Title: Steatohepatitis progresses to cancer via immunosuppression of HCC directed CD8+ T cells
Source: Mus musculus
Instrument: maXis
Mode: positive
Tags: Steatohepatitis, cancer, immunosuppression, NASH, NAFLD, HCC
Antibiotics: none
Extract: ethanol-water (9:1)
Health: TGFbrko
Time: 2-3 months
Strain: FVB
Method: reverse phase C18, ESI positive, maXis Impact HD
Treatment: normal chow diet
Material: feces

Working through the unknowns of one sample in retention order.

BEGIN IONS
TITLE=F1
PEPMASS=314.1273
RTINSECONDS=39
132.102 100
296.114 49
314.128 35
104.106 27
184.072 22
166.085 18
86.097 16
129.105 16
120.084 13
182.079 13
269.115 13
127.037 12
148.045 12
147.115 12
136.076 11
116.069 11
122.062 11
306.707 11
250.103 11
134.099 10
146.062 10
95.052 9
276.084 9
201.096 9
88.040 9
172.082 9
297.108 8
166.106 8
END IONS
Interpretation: By mass alone: 136.076 C8H10NO+, 104.106 C5H14NO+, 88.040 C3H6NO2+, 86.097 C5H12N+. Commonly read as 104.106 (choline), though other structures fit.

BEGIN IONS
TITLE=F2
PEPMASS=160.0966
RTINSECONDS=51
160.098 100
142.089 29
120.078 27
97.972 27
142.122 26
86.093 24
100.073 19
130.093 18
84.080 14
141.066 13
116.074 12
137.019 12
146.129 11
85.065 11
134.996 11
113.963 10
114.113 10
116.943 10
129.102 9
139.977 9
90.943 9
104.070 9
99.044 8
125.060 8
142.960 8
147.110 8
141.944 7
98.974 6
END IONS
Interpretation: Ion formula probably C7H14NO3+.

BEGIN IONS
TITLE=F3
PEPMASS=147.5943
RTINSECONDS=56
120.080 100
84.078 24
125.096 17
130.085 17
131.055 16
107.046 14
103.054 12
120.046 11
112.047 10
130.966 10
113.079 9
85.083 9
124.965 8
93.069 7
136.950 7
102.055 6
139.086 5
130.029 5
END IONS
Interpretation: Not annotated.
